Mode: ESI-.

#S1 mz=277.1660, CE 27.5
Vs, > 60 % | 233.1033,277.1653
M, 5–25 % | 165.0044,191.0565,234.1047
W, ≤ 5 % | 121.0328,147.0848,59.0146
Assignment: Tentative formulas, best first: C13H25O6-, score 0.91. The first would be C13H26O6 as [M-H]-. If C13H25O6-: fragments: 233.1033 C10H17O6-, 191.0565 C7H11O6-.

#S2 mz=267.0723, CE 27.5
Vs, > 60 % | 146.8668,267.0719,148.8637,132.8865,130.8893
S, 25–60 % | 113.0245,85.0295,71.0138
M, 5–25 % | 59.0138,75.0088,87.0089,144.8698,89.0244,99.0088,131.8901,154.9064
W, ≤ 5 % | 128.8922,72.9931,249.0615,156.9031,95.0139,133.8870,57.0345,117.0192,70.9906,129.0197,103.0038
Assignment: Best ion formula, uncertain: C9H15O9-. Much of the strong signal is not assigned to this ion.

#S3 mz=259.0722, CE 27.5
Vs, > 60 % | 215.0824 [C12H11N2O2- loss of CO2]
S, 25–60 % | 92.0506 [C6H6N- loss of C7H5NO4],171.0927 [C11H11N2- loss of C2O4],116.0506 [C8H6N- loss of C5H5NO4],86.0248 [C3H4NO2- loss of C10H7NO2]
M, 5–25 % | 142.0663 [C10H8N- loss of C3H3NO4],259.0724 [C13H11N2O4- precursor],169.0771 [C11H9N2- loss of C2H2O4],179.0350 [C9H7O4- loss of C4H4N2],135.0455 [C8H7O2- loss of C5H4N2O2],72.0091 [C2H2NO2- loss of C11H9NO2],144.0819 [C10H10N- loss of C3HNO4],59.0138 [C2H3O2-],156.0695,216.0858,154.0660 [C11H8N- loss of C2H3NO4]
W, ≤ 5 % | 71.0139,78.9590,129.0588,130.0662,117.0542
Assignment: Tentatively O=C(O)C1Cc2c([nH]c3ccccc23)C(C(=O)O)N1 (C13H12N2O4, [M-H]-). Likely class: Harmala alkaloids.
Ranked candidates for C13H12N2O4 [M-H]-: O=C(O)C1Cc2c([nH]c3ccccc23)C(C(=O)O)N1: 0.64; not listed: 0.36

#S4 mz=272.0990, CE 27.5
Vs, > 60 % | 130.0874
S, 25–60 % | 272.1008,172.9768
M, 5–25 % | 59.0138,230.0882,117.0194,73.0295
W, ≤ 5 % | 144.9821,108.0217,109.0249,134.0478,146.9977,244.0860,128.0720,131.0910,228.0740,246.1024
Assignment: Small ions: 73.0295 C3H5O2-, 59.0138 C2H3O2-.

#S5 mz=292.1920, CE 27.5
Vs, > 60 % | 156.1393 [C9H18NO- loss of C8H8O2]
M, 5–25 % | 221.1545 [C14H21O2- loss of C3H5NO],236.1054,200.1292 [C10H18NO3- loss of C7H8]
W, ≤ 5 % | 157.1428,220.1469
Assignment: Likely Nonivamide, CCCCCCCCC(=O)NCc1ccc(O)c(OC)c1 (C17H27NO3, [M-H]-). Likely class: Phenols.
Ranked candidates for C17H27NO3 [M-H]-: Nonivamide, CCCCCCCCC(=O)NCc1ccc(O)c(OC)c1: 0.74; Nordihydrocapsaicin, COc1cc(CNC(=O)CCCCCC(C)C)ccc1O: 0.16; not listed: 0.10

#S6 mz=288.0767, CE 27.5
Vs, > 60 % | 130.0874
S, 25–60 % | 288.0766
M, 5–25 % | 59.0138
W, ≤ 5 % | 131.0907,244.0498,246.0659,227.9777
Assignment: Tentative formulas, best first: C8H18NO8S-, score 0.20; C8H20NO6P2-, score 0.11. Small ions: 130.0874 C6H12NO2-, 59.0138 C2H3O2-.

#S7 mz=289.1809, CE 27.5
Vs, > 60 % | 289.1809 [C18H25O3- precursor]
S, 25–60 % | 119.0867 [C9H11- loss of C9H14O3]
M, 5–25 % | 125.0972 [C8H13O- loss of C10H12O2],245.1911 [C17H25O- loss of CO2],185.1178
W, ≤ 5 % | 211.1338 [C12H19O3- loss of C6H6],271.1699,59.0136 [C2H3O2-],57.0344 [C3H5O-],120.0900,97.0660 [C6H9O- loss of C12H16O2],123.0816 [C8H11O- loss of C10H14O2],247.1331,83.0506,161.0236
Assignment: A weak lead: FA 18:5;O, C18H26O3, [M-H]-.

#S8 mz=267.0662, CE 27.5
Vs, > 60 % | 267.0660 [C16H11O4- precursor]
M, 5–25 % | 250.0631,239.0711 [C15H11O3- loss of CO],109.0295 [C6H5O2- loss of C10H6O2]
W, ≤ 5 % | 211.0765 [C14H11O2- loss of C2O2],265.0504,249.0553 [C16H9O3- loss of H2O],193.0657 [C14H9O- loss of C2H2O3],221.0606 [C15H9O2- loss of CH2O2],238.0634 [C15H10O3-•],159.0451 [C10H7O2- loss of C6H4O2],209.0610 [C14H9O2- loss of C2H2O2],222.0681,237.0557 [C15H9O3- loss of CH2O],197.0606 [C13H9O2- loss of C3H2O2],196.0527 [C13H8O2-•],220.0529 [C15H8O2-•],145.0295 [C9H5O2- loss of C7H6O2],224.0480 [C14H8O3-•],248.0473,59.0138 [C2H3O2-],183.0814 [C13H11O- loss of C3O3],121.0299 [C7H5O2- loss of C9H6O2],165.0708 [C13H9- loss of C3H2O4],183.0455 [C12H7O2- loss of C4H4O2],85.0295 [C4H5O2- loss of C12H6O2],210.0679,223.0755
Assignment: The ion is C16H11O4-.

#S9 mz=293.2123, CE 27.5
Vs, > 60 % | 293.2122 [C18H29O3- precursor]
M, 5–25 % | 221.1541,185.1181 [C10H17O3- loss of C8H12],236.1054
W, ≤ 5 % | 125.0972 [C8H13O- loss of C10H16O2],220.1469 [C14H20O2-•],197.1186 [C11H17O3- loss of C7H12],96.9600,275.2018 [C18H27O2- loss of H2O],149.0970 [C10H13O- loss of C8H16O2],249.2218,57.0344 [C3H5O-],141.1287 [C9H17O- loss of C9H12O2],71.0138 [C3H3O2-],97.0659 [C6H9O- loss of C12H20O2],193.1602 [C13H21O- loss of C5H8O2],121.1024 [C9H13- loss of C9H16O3],171.1020,177.0918 [C11H13O2- loss of C7H16O],192.1150,221.1747,59.0138 [C2H3O2-],186.1209,205.1233 [C13H17O2- loss of C5H12O],222.1591,237.1094
Assignment: The ion is C18H29O3-. Likely class: Fatty Acyls.

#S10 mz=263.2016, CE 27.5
Vs, > 60 % | 263.2016 [C17H27O2- precursor]
W, ≤ 5 % | 59.0139 [C2H3O2-],71.0138 [C3H3O2- loss of C14H24],163.0028,219.2118 [C16H27- loss of CO2],261.1857,215.9012
Assignment: Likely formula C17H28O2 ([M-H]-, ion C17H27O2-).

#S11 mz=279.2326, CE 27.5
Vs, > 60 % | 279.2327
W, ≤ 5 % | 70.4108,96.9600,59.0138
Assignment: The ion is C18H31O2-.

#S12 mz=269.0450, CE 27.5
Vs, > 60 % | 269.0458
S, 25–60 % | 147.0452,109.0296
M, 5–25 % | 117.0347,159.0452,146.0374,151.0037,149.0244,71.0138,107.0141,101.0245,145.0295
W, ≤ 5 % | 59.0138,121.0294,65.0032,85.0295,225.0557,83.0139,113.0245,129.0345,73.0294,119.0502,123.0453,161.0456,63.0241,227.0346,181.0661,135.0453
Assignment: Best ion formula, uncertain: C15H9O5-.

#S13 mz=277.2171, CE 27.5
Vs, > 60 % | 277.2170 [C18H29O2- precursor]
W, ≤ 5 % | 59.0138 [C2H3O2-],205.1590,71.0136 [C3H3O2-],121.0294 [C7H5O2- loss of C11H24],259.2070 [C18H27O- loss of H2O]
Assignment: Likely formula C18H30O2 ([M-H]-, ion C18H29O2-). Likely class: Fatty Acyls.

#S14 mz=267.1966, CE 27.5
Vs, > 60 % | 267.1964 [C16H27O3- precursor]
S, 25–60 % | 143.0714 [C7H11O3- loss of C9H16]
M, 5–25 % | 249.1855,59.0137 [C2H3O2-]
W, ≤ 5 % | 71.0139 [C3H3O2- loss of C13H24O],99.0815 [C6H11O- loss of C10H16O2],101.0243 [C4H5O3- loss of C12H22],109.0295 [C6H5O2- loss of C10H22O],97.0663 [C6H9O- loss of C10H18O2],85.0297 [C4H5O2- loss of C12H22O],195.1387 [C12H19O2- loss of C4H8O],89.0246 [C3H5O3- loss of C13H22],223.2059,125.0609 [C7H9O2- loss of C9H18O],209.0458,161.0456,223.1686,121.0294 [C7H5O2- loss of C9H22O],137.0242,57.0345 [C3H5O-]
Assignment: A weak lead: FA 16:2;O, C16H28O3, [M-H]-.

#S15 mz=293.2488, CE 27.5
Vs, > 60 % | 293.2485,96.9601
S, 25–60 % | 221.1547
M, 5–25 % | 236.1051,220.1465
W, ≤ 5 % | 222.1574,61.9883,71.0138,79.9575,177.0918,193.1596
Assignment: Best ion formula, uncertain: C19H33O2-.

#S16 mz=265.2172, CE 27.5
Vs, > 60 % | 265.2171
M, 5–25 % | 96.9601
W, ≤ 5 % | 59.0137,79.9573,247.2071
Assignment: Best ion formula, uncertain: C17H29O2-.

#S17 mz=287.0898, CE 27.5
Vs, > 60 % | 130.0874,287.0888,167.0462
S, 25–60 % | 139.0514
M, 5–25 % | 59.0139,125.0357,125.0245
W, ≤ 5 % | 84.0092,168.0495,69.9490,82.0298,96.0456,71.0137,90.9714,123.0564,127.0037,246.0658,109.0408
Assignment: Small ions: 167.0462 C7H7N2O3-, 139.0514 C6H7N2O2-, 130.0874 C6H12NO2-, 125.0357 C5H5N2O2-, 125.0245 C6H5O3-, 59.0139 C2H3O2-.

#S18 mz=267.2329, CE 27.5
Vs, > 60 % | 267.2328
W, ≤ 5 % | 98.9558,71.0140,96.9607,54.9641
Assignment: Likely formula C17H32O2 ([M-H]-, ion C17H31O2-).

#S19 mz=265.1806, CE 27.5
Vs, > 60 % | 265.1806 [C16H25O3- precursor]
S, 25–60 % | 167.1077 [C10H15O2- loss of C6H10O]
M, 5–25 % | 247.1699,59.0139 [C2H3O2-],195.1020,96.9602
W, ≤ 5 % | 203.1798,121.1023 [C9H13- loss of C7H12O3],143.0714 [C7H11O3- loss of C9H14],71.0139 [C3H3O2- loss of C13H22O],149.0973 [C10H13O- loss of C6H12O2],151.1129 [C10H15O- loss of C6H10O2],168.1109,155.0709 [C8H11O3- loss of C8H14],69.0344 [C4H5O- loss of C12H20O2],163.0400,57.0343 [C3H5O-],97.0659 [C6H9O- loss of C10H16O2],149.1341 [C11H17- loss of C5H8O3],151.0767 [C9H11O2- loss of C7H14O],79.0064,137.0611,177.0562,146.1259
Assignment: A weak lead: FA 16:3;O, C16H26O3, [M-H]-.

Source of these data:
Species named by the depositors: Perilla frutescens
MS platform: Q Exactive
Project: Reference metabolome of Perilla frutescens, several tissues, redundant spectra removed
